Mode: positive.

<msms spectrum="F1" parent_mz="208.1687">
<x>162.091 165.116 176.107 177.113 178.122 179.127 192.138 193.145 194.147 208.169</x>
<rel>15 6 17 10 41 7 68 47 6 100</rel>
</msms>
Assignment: Tentative composition C13H22NO+. This ion alone may not settle the call. Confidence 0.69. tR 18.8 min. CE 15.
Peak formulas, by exact mass: m/z 178.122 C11H16NO+ (C2H6 lost); m/z 192.138 C12H18NO+ (CH4 lost); m/z 208.169 C13H22NO+ precursor

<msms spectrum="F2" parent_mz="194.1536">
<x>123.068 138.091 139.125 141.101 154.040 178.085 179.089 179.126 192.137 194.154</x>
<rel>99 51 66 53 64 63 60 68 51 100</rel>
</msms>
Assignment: Neutral losses: C4H8 to 138.091. tR 19.1 min. CE 15.

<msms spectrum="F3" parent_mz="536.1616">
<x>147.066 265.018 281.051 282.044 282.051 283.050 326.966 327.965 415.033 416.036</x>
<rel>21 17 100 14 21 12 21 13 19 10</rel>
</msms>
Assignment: Likely siloxane background ion. Confidence 0.95. tR 19.1 min. CE 15.

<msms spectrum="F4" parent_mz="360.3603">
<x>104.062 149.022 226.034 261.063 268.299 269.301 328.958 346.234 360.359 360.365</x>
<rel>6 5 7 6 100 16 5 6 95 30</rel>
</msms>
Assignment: [M]+ of C25H46N; a weak lead is Cetalkonium, CCCCCCCCCCCCCCCC[N+](C)(C)Cc1ccccc1 or something close to it. Confidence 0.62. tR 19.2 min. CE 15.
Structure candidates for C25H46N [M]+, most likely first: 62% Cetalkonium, CCCCCCCCCCCCCCCC[N+](C)(C)Cc1ccccc1; 4% benzyl-diethyl-tetradecylazanium, CCCCCCCCCCCCCC[N+](CC)(CC)Cc1ccccc1; 34% other
Peak formulas, by exact mass: m/z 268.299 C18H38N+ (C7H8 lost); m/z 360.359 C25H46N+ precursor; m/z 360.365 C25H46N+ precursor

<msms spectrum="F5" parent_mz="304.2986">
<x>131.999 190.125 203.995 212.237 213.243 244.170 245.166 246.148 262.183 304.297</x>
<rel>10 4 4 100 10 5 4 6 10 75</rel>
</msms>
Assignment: Tentative formulas, best first: C21H38N+ (score 0.12, explains 21%). tR 19.3 min. CE 15.

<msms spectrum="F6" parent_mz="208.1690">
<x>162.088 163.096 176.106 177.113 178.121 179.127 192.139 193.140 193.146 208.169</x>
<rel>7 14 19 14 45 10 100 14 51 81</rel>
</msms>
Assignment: Tentative composition C13H22NO+. This ion alone may not settle the call. Confidence 0.84. tR 19.4 min. CE 15.
Peak formulas, by exact mass: m/z 192.139 C12H18NO+ (CH4 lost); m/z 193.146 C12H19NO+•; m/z 208.169 C13H22NO+ precursor

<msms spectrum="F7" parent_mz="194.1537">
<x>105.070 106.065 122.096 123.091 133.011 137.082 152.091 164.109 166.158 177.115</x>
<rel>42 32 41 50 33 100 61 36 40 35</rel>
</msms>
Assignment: Tentative composition C12H20NO+. Much of the strong signal is not assigned to this ion. tR 19.4 min. CE 15.

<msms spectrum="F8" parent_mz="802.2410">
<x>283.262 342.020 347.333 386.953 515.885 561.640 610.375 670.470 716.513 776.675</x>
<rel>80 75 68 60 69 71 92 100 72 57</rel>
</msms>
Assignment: Unassigned. tR 19.4 min. CE 15.

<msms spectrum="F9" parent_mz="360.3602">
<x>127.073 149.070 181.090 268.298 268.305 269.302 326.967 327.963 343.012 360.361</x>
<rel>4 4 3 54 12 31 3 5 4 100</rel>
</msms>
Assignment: Tentative composition C25H46N+. tR 19.5 min. CE 15.

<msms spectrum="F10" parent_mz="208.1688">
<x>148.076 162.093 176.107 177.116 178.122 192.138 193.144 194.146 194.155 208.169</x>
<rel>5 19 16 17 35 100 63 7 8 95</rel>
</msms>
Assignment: Tentative composition C13H22NO+. This ion alone may not settle the call. Confidence 0.75. tR 19.6 min. CE 15.
Peak formulas, by exact mass: m/z 178.122 C11H16NO+ (C2H6 lost); m/z 192.138 C12H18NO+ (CH4 lost); m/z 194.155 C12H20NO+ (CH2 lost); m/z 208.169 C13H22NO+ precursor

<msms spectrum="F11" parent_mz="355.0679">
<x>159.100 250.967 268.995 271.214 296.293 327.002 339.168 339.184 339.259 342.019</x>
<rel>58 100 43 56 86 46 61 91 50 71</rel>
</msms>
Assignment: Unassigned. tR 19.7 min. CE 15.

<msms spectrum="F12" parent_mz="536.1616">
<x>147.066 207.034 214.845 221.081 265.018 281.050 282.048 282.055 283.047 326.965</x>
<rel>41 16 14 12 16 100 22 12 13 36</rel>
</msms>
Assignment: Likely siloxane background ion. Confidence 0.95. tR 19.8 min. CE 15.

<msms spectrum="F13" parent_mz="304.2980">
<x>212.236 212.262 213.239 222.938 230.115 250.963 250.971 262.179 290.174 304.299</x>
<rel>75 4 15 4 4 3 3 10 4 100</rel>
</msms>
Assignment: [M]+ of C21H38N; a weak lead is Benzododecinium, CCCCCCCCCCCC[N+](C)(C)Cc1ccccc1 or something close to it. This scan alone may not settle the call. Confidence 0.54. tR 19.8 min. CE 15.
Structure candidates for C21H38N [M]+, most likely first: 54% Benzododecinium, CCCCCCCCCCCC[N+](C)(C)Cc1ccccc1; 3% benzyl-decyl-diethylazanium, CCCCCCCCCC[N+](CC)(CC)Cc1ccccc1; 43% other
Peak formulas, by exact mass: m/z 212.236 C14H30N+ (C7H8 lost); m/z 304.299 C21H38N+ precursor

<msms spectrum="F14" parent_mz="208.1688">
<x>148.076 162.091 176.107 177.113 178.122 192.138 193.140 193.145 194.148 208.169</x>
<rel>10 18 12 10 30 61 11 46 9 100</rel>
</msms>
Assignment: Tentative composition C13H22NO+. This ion alone may not settle the call. Confidence 0.77. tR 19.9 min. CE 15.
Peak formulas, by exact mass: m/z 178.122 C11H16NO+ (C2H6 lost); m/z 192.138 C12H18NO+ (CH4 lost); m/z 193.145 C12H19NO+•; m/z 208.169 C13H22NO+ precursor

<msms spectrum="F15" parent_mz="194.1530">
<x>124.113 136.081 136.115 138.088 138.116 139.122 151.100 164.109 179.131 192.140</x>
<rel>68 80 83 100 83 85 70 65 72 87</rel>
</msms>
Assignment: Tentative composition C12H20NO+. Much of the strong signal is not assigned to this ion. tR 19.9 min. CE 15.

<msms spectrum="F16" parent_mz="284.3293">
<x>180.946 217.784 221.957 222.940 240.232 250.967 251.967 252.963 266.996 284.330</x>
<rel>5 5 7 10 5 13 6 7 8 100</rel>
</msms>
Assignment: Unassigned. tR 19.9 min. CE 15.

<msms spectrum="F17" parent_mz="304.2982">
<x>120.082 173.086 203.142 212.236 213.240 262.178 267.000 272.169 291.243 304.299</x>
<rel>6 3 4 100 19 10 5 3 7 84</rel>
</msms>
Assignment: [M]+ of C21H38N; a weak lead is Benzododecinium, CCCCCCCCCCCC[N+](C)(C)Cc1ccccc1 or something close to it. Likely class: Benzene and substituted derivatives. Confidence 0.52. tR 20.1 min. CE 15.
Structure candidates for C21H38N [M]+, most likely first: 32% Benzododecinium, CCCCCCCCCCCC[N+](C)(C)Cc1ccccc1; 68% other
Peak formulas, by exact mass: m/z 120.082 C8H10N+; m/z 212.236 C14H30N+ (C7H8 lost); m/z 304.299 C21H38N+ precursor

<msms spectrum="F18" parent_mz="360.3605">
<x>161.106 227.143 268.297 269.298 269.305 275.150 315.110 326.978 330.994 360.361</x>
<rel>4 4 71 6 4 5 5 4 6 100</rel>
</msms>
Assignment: Tentative composition C25H46N+. tR 20.3 min. CE 15.

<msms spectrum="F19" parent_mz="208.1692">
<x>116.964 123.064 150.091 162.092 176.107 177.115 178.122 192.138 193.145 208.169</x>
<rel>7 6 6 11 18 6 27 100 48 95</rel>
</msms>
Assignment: Tentative composition C13H22NO+. Confidence 0.57. tR 20.4 min. CE 15.
Structure candidates for C13H21NO [M+H]+, most likely first: 13% CC(C)(C)c1ccc(O)c(C(C)(C)C)n1 (in silico); 87% other
Peak formulas, by exact mass: m/z 150.091 C9H12NO+ (C4H10 lost); m/z 178.122 C11H16NO+ (C2H6 lost); m/z 192.138 C12H18NO+ (CH4 lost); m/z 193.145 C12H19NO+•; m/z 208.169 C13H22NO+ precursor

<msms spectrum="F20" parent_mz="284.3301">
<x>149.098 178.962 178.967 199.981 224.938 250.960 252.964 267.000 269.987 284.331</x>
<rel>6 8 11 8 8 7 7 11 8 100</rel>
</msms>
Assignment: Tentative composition C19H42N+. tR 20.5 min. CE 15.

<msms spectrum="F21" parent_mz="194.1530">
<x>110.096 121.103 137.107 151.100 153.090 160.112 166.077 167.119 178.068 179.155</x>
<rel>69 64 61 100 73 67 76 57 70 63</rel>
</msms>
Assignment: Tentative composition C12H20NO+. Much of the strong signal is not assigned to this ion. tR 20.5 min. CE 15.

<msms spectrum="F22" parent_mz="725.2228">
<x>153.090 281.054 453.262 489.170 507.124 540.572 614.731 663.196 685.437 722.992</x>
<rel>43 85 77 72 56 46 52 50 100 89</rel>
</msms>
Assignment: Tentative composition C33H41O18+. This scan alone may not settle the call. Much of the strong signal is not assigned to this ion. tR 20.6 min. CE 15.

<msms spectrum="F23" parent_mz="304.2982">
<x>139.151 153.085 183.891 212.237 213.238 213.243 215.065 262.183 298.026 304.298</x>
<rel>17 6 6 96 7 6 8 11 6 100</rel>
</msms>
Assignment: [M]+ of C21H38N; a weak lead is Benzododecinium, CCCCCCCCCCCC[N+](C)(C)Cc1ccccc1 or something close to it. Confidence 0.56. tR 20.6 min. CE 15.
Structure candidates for C21H38N [M]+, most likely first: 56% Benzododecinium, CCCCCCCCCCCC[N+](C)(C)Cc1ccccc1; 44% other
Peak formulas, by exact mass: m/z 212.237 C14H30N+ (C7H8 lost); m/z 304.298 C21H38N+ precursor

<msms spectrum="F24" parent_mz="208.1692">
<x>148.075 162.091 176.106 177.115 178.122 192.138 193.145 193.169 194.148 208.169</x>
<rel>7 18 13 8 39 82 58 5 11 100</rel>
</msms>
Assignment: Tentative composition C13H22NO+. Confidence 0.57. tR 20.7 min. CE 15.
Structure candidates for C13H21NO [M+H]+, most likely first: 13% CC(C)(C)c1ccc(O)c(C(C)(C)C)n1 (in silico); 87% other
Peak formulas, by exact mass: m/z 178.122 C11H16NO+ (C2H6 lost); m/z 192.138 C12H18NO+ (CH4 lost); m/z 193.145 C12H19NO+•; m/z 208.169 C13H22NO+ precursor

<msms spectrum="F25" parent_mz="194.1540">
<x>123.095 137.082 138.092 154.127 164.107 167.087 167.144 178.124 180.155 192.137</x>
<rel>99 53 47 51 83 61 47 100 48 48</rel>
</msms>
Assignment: Neutral losses: HCN to 167.144, C4H8 to 138.092. tR 20.8 min. CE 15.

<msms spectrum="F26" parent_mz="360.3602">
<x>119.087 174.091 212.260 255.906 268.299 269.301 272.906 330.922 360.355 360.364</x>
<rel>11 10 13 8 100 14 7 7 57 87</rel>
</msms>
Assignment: [M]+ of C25H46N; a weak lead is Cetalkonium, CCCCCCCCCCCCCCCC[N+](C)(C)Cc1ccccc1 or something close to it. Likely class: Benzene and substituted derivatives. Confidence 0.62. tR 20.8 min. CE 15.
Structure candidates for C25H46N [M]+, most likely first: 62% Cetalkonium, CCCCCCCCCCCCCCCC[N+](C)(C)Cc1ccccc1; 38% other
Peak formulas, by exact mass: m/z 119.087 C9H11+; m/z 268.299 C18H38N+ (C7H8 lost); m/z 360.364 C25H46N+ precursor

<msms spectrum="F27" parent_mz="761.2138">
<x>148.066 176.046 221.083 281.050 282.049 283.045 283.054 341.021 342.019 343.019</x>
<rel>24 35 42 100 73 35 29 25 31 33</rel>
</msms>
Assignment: Likely siloxane background ion. This scan alone may not settle the call. Confidence 0.93. tR 20.8 min. CE 15.

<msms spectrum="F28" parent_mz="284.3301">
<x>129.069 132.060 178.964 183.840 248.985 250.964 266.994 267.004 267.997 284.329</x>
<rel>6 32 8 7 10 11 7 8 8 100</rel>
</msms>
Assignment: Unknown. tR 20.8 min. CE 15.

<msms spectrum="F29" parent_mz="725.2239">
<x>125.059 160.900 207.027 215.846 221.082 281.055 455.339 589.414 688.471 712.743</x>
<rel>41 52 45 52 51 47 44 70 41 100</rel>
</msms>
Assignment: Tentative composition C33H41O18+. This scan alone may not settle the call. Much of the strong signal is not assigned to this ion. tR 20.9 min. CE 15.

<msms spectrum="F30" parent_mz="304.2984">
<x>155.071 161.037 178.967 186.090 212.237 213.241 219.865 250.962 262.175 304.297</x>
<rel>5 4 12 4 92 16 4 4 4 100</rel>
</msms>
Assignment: Tentative formulas, best first: C21H38N+ (score 0.11, explains 24%). tR 20.9 min. CE 15.

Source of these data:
MS platform: Waters SYNAPT G2-S
